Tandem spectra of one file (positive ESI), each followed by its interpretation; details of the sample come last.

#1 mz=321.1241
strong (>30%): 144.0814 [C10H10N+] 303.1140 [C19H15N2O2+] 321.1247 [C19H17N2O3+ precursor]
medium (5-30%): 120.0451 [C7H6NO+] 130.0659 [C9H8N+] 132.0450 [C8H6NO+] 146.0607 [C9H8NO+] 158.0608 [C10H8NO+] 160.0763 [C10H10NO+] 193.1206 273.1034 [C18H13N2O+] 275.0831 [C17H11N2O2+] 275.1188 [C18H15N2O+] 285.1035 [C19H13N2O+] 291.1941
weak (<5%): 134.0607 [C8H8NO+] 176.0713 [C10H10NO2+] 188.0715 190.0871 231.0923 247.0877 [C16H11N2O+] 257.1083
Assignment: Ion C19H17N2O3+, likely [M+H]+ of C19H16N2O3; structure open. Estimated probability 0.84. Eluted at 306 s.

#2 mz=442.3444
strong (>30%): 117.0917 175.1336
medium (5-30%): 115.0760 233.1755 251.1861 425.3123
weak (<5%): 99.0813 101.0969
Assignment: Low-mass fragments fit 117.0917 C6H13O2+, 115.0760 C6H11O2+. Eluted at 298 s.

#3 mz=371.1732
strong (>30%): 287.1148 [C14H15N4O3+]
medium (5-30%): 243.0886 [C12H11N4O2+] 244.0963 [C12H12N4O2+•]
weak (<5%): 286.1066 353.1667 371.1774 [C19H23N4O4+ precursor]
Assignment: Tentative composition C19H23N4O4+. Estimated probability 0.64. Eluted at 293 s.

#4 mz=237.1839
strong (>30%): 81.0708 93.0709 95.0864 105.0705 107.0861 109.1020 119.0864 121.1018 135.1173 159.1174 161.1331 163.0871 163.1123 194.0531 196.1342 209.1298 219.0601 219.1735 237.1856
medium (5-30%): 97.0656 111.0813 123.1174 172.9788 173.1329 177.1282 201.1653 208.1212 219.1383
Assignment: Losses from the precursor: H2O to 219.1735. Low-mass fragments fit 161.1331 C12H17+, 135.1173 C10H15+, 123.1174 C9H15+, 121.1018 C9H13+, 119.0864 C9H11+, 111.0813 C7H11O+, 109.1020 C8H13+, 107.0861 C8H11+, 105.0705 C8H9+, 97.0656 C6H9O+, 95.0864 C7H11+, 93.0709 C7H9+, 81.0708 C6H9+. Eluted at 305 s.

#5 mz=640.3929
strong (>30%): 89.0606 [C4H9O2+ (piece *CCOCCO)] 121.0655 [C8H9O+ (piece *CCOc1ccccc1)] 133.0865 [C6H13O3+ (piece *CCOCCOCCO)] 165.0917 [C10H13O2+ (piece *CCOCCOc1ccccc1)]
medium (5-30%): 87.0450 [C4H7O2+] 91.0551 [C7H7+] 93.0707 [C7H9+] 147.0810 [C10H11O+] 177.1129 [C8H17O4+ (piece *CCOCCOCCOCCO)] 209.1180 [C12H17O3+ (piece *CCOCCOCCOc1ccccc1)]
weak (<5%): 95.0500 [C6H7O+ (piece *Oc1ccccc1)] 103.0549 119.0498 131.0709 [C6H11O3+] 623.3660 [C30H55O13+]
Assignment: Likely OCCOCCOCCOCCOCCOCCOCCOCCOCCOCCOCCOCCOc1ccccc1 (C30H54O13, [M+NH4]+). Likely class: Phenol ethers. Estimated probability 0.75. Eluted at 304 s.
Candidates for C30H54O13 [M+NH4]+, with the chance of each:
- OCCOCCOCCOCCOCCOCCOCCOCCOCCOCCOCCOCCOc1ccccc1: 75%
- other: 25%

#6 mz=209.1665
strong (>30%): 153.1029 [C8H13N2O+] 209.1658 [C12H21N2O+ precursor]
medium (5-30%): 84.9606 149.0603 191.1560 [C12H19N2+]
weak (<5%): 81.0708 85.9640 93.0707 [C7H9+] 95.0863 102.9710 107.0863 [C8H11+] 109.1022 123.0922 125.9871 133.1016 135.0923 [C8H11N2+] 143.9975 145.0010 149.1332 [C11H17+] 151.1125 [C10H15O+] 161.0796 163.1120 179.1548 [C11H19N2+] 181.1347
Assignment: Tentative composition C12H21N2O+. Estimated probability 0.67. Eluted at 292 s.

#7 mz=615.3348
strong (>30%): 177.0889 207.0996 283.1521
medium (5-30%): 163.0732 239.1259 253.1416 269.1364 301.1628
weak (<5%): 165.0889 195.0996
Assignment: Formula candidates: C33H52NaO7S+, score 0.46. Eluted at 304 s.

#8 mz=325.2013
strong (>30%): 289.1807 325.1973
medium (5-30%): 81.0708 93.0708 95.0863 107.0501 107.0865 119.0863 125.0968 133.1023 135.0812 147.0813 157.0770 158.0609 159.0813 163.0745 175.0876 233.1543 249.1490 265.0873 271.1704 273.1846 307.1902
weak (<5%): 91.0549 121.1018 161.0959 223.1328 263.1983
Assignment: Losses from the precursor: 2 H2O to 289.1807, 3 H2O to 271.1704. Formula candidates: C18H29O5+, score 0.66. Assuming C18H29O5+: fragment formulas: 289.1807 C18H25O3+, 271.1704 C18H23O2+, 249.1490 C15H21O3+, 233.1543 C15H21O2+, 159.0813 C11H11O+, 147.0813 C10H11O+, 135.0812 C9H11O+, 133.1023 C10H13+, 125.0968 C8H13O+, 121.1018 C9H13+, 119.0863 C9H11+, 107.0865 C8H11+, 107.0501 C7H7O+, 95.0863 C7H11+, 93.0708 C7H9+, 91.0549 C7H7+, 81.0708 C6H9+. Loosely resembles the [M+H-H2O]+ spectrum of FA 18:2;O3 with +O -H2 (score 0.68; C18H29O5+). Eluted at 295 s.

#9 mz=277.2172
strong (>30%): 93.0708 [C7H9+] 95.0864 [C7H11+] 107.0863 [C8H11+] 121.1019 [C9H13+] 133.1018 [C10H13+] 149.1331 [C11H17+] 157.0502
medium (5-30%): 79.0551 [C6H7+] 81.0708 [C6H9+] 91.0551 [C7H7+] 99.0449 [C5H7O2+] 105.0707 [C8H9+] 109.1020 [C8H13+] 119.0862 [C9H11+] 121.0655 [C8H9O+] 125.0966 [C8H13O+] 131.0863 [C10H11+] 133.0502 135.1175 [C10H15+] 143.0861 [C11H11+] 145.1017 [C11H13+] 147.1173 [C11H15+] 159.1175 [C12H15+] 161.0966 [C11H13O+] 173.1332 [C13H17+] 185.1332 201.1646 [C15H21+] 277.2178 [C18H29O2+ precursor]
Assignment: The ion is C18H29O2+. Estimated probability 0.98. Eluted at 292 s.

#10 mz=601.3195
strong (>30%): 163.0732 [C8H12NaO2+] 177.0889 [C9H14NaO2+] 207.0996 [C10H16NaO3+] 239.1258 [C11H20NaO4+] 269.1365 [C12H22NaO5+]
medium (5-30%): 225.1102 [C10H18NaO4+] 253.1414 [C12H22NaO4+] 283.1521 [C13H24NaO5+] 301.1627 [C13H26NaO6+] 601.3220 [C28H50NaO12+ precursor]
weak (<5%): 195.0996 [C9H16NaO3+] 209.1151 223.1307 [C11H20NaO3+] 287.1472 [C12H24NaO6+] 477.2447
Assignment: [M+Na]+ of C28H50O12; best candidate, uncertain: OCCOCCOCCOCCOCCOCCOCCOCCOCCOCCOCCOc1ccccc1. This ion alone may not settle the call. Estimated probability 0.69. Eluted at 302 s.

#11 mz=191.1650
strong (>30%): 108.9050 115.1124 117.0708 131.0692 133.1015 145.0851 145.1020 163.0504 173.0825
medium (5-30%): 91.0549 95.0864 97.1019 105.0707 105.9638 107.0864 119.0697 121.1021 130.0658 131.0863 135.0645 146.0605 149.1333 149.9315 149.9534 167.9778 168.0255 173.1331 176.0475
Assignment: Tentative composition C10H23O3+. The call may need more than this one scan. Much of the strong signal is not assigned to this ion. Eluted at 294 s.

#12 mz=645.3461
strong (>30%): 163.0732 [C8H12NaO2+] 177.0890 [C9H14NaO2+] 207.0997 [C10H16NaO3+] 283.1522 [C13H24NaO5+] 645.3478 [C30H54NaO13+ precursor]
medium (5-30%): 223.1310 [C11H20NaO3+] 239.1258 [C11H20NaO4+] 253.1415 [C12H22NaO4+] 269.1365 [C12H22NaO5+] 301.1628 [C13H26NaO6+] 475.2285
weak (<5%): 237.1101 521.2714
Assignment: [M+Na]+ of C30H54O13; best candidate, uncertain: OCCOCCOCCOCCOCCOCCOCCOCCOCCOCCOCCOCCOc1ccccc1. This ion alone may not settle the call. Estimated probability 0.67. Eluted at 304 s.

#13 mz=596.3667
strong (>30%): 89.0606 [C4H9O2+ (piece *CCOCCO)] 121.0655 [C8H9O+ (piece *CCOc1ccccc1)] 133.0865 [C6H13O3+ (piece *CCOCCOCCO)] 165.0917 [C10H13O2+ (piece *CCOCCOc1ccccc1)]
medium (5-30%): 87.0449 [C4H7O2+] 91.0551 [C7H7+] 93.0707 [C7H9+] 95.0500 [C6H7O+ (piece *Oc1ccccc1)] 147.0810 [C10H11O+] 177.1128 [C8H17O4+ (piece *CCOCCOCCOCCO)] 209.1180 [C12H17O3+ (piece *CCOCCOCCOc1ccccc1)] 579.3397 [C28H51O12+]
weak (<5%): 103.0551 119.0499 131.0708 [C6H11O3+]
Assignment: Likely OCCOCCOCCOCCOCCOCCOCCOCCOCCOCCOCCOc1ccccc1 (C28H50O12, [M+NH4]+). Estimated probability 0.77. Eluted at 301 s.
Candidates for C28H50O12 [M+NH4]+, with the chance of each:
- OCCOCCOCCOCCOCCOCCOCCOCCOCCOCCOCCOc1ccccc1: 77%
- other: 23%

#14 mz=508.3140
strong (>30%): 89.0606 [C4H9O2+ (piece *CCOCCO)] 121.0655 [C8H9O+ (piece *CCOc1ccccc1)] 133.0866 [C6H13O3+ (piece *CCOCCOCCO)] 165.0917 [C10H13O2+ (piece *CCOCCOc1ccccc1)]
medium (5-30%): 87.0450 [C4H7O2+] 91.0551 [C7H7+] 93.0708 [C7H9+] 147.0810 [C10H11O+] 177.1129 [C8H17O4+ (piece *CCOCCOCCOCCO)] 209.1181 [C12H17O3+ (piece *CCOCCOCCOc1ccccc1)] 491.2866 [C24H43O10+]
weak (<5%): 95.0501 [C6H7O+ (piece *Oc1ccccc1)] 131.0710
Assignment: Likely OCCOCCOCCOCCOCCOCCOCCOCCOCCOc1ccccc1 (C24H42O10, [M+NH4]+). Estimated probability 0.76. Eluted at 295 s.
Candidates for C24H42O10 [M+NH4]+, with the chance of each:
- OCCOCCOCCOCCOCCOCCOCCOCCOCCOc1ccccc1: 76%
- other: 24%

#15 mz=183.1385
strong (>30%): 81.0708 [C6H9+] 95.0864 [C7H11+] 101.0605 [C5H9O2+] 105.0706 [C8H9+] 107.0863 [C8H11+] 113.9644 123.1175 [C9H15+] 125.0967 [C8H13O+] 147.1174 [C11H15+]
medium (5-30%): 79.0552 [C6H7+] 83.0500 [C5H7O+] 83.0864 [C6H11+] 91.0551 [C7H7+] 93.0706 [C7H9+] 119.0862 [C9H11+] 121.1018 [C9H13+] 123.0811 [C8H11O+] 131.9749 137.1331 [C10H17+] 141.1279 [C9H17O+] 141.9589 159.9698 165.1281 [C11H17O+] 183.1383 [C11H19O2+ precursor]
weak (<5%): 90.9486 97.0658 [C6H9O+] 109.0656 [C7H9O+] 109.1019 [C8H13+]
Assignment: Ion C11H19O2+, likely [M+H]+ of C11H18O2; structure open. Estimated probability 0.73. Eluted at 296 s.

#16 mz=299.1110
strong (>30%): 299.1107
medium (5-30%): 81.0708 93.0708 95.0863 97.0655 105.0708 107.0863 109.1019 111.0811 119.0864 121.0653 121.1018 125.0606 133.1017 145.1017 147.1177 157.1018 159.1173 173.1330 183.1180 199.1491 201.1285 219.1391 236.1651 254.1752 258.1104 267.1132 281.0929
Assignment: Low-mass fragments fit 173.1330 C13H17+, 159.1173 C12H15+, 157.1018 C12H13+, 147.1177 C11H15+, 145.1017 C11H13+, 133.1017 C10H13+, 125.0606 C7H9O2+, 121.1018 C9H13+, 121.0653 C8H9O+, 119.0864 C9H11+, 111.0811 C7H11O+, 109.1019 C8H13+, 107.0863 C8H11+, 105.0708 C8H9+, 97.0655 C6H9O+, 95.0863 C7H11+, 93.0708 C7H9+, 81.0708 C6H9+. Eluted at 293 s.

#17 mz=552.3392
strong (>30%): 89.0606 [C4H9O2+ (piece *CCOCCO)] 121.0655 [C8H9O+ (piece *CCOc1ccccc1)] 133.0865 [C6H13O3+ (piece *CCOCCOCCO)] 165.0916 [C10H13O2+ (piece *CCOCCOc1ccccc1)]
medium (5-30%): 87.0449 [C4H7O2+] 91.0551 [C7H7+] 93.0707 [C7H9+] 147.0810 [C10H11O+] 177.1128 [C8H17O4+ (piece *CCOCCOCCOCCO)] 209.1180 [C12H17O3+ (piece *CCOCCOCCOc1ccccc1)] 535.3135 [C26H47O11+]
weak (<5%): 95.0500 [C6H7O+ (piece *Oc1ccccc1)] 103.0550 131.0709
Assignment: Likely OCCOCCOCCOCCOCCOCCOCCOCCOCCOCCOc1ccccc1 (C26H46O11, [M+NH4]+). Estimated probability 0.74. Eluted at 298 s.
Candidates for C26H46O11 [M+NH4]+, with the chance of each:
- OCCOCCOCCOCCOCCOCCOCCOCCOCCOCCOc1ccccc1: 74%
- other: 26%

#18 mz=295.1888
strong (>30%): 295.1888 [C15H28NaO4+ precursor]
medium (5-30%): 81.0708 [C6H9+] 90.9776 93.0707 [C7H9+] 95.0864 [C7H11+] 99.0449 [C5H7O2+] 105.0707 [C8H9+] 107.0863 [C8H11+] 109.1018 [C8H13+] 121.1019 [C9H13+] 131.0863 [C10H11+] 133.1018 [C10H13+] 135.0809 [C9H11O+] 149.1331 [C11H17+] 161.0968 [C11H13O+]
weak (<5%): 79.0552 [C6H7+] 91.0553 [C7H7+] 119.0860 [C9H11+] 121.0658 [C8H9O+] 125.0968 [C8H13O+] 159.1176 [C12H15+] 160.0767 161.0802 163.0736 [C8H12NaO2+] 181.0862 201.1647 [C15H21+] 237.1106 [C11H18NaO4+] 277.2171
Assignment: Tentative composition C15H28NaO4+. This ion alone may not settle the call. Estimated probability 0.70. Eluted at 305 s.

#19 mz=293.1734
strong (>30%): 231.1727 [C14H24NaO+] 252.1662 293.1732 [C15H26NaO4+ precursor]
medium (5-30%): 81.0707 [C6H9+] 91.0551 [C7H7+] 93.0707 [C7H9+] 95.0863 [C7H11+] 105.0706 [C8H9+] 107.0863 [C8H11+] 117.0553 [C5H9O3+] 119.0865 [C9H11+] 121.1019 [C9H13+] 133.1021 [C10H13+] 147.1174 [C11H15+] 251.1626 [C13H24NaO3+] 275.2018
weak (<5%): 109.0661 [C7H9O+] 109.1019 [C8H13+] 125.0969 [C8H13O+] 131.0861 [C10H11+] 135.1171 [C10H15+] 145.1018 [C11H13+] 149.0968 [C10H13O+] 159.1178 [C12H15+] 173.1332 [C13H17+] 257.1904 265.1336 275.1629 [C15H24NaO3+]
Assignment: Tentative composition C15H26NaO4+. The call may need more than this one scan. Estimated probability 0.78. Eluted at 295 s.

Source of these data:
The study covers: Epicoccum, Bacillus
Mass spectrometer: Q Exactive
Preparation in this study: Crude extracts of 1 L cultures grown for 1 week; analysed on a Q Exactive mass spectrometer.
Material: crude extract of culture
Time: 1 week
Setting: light
Title: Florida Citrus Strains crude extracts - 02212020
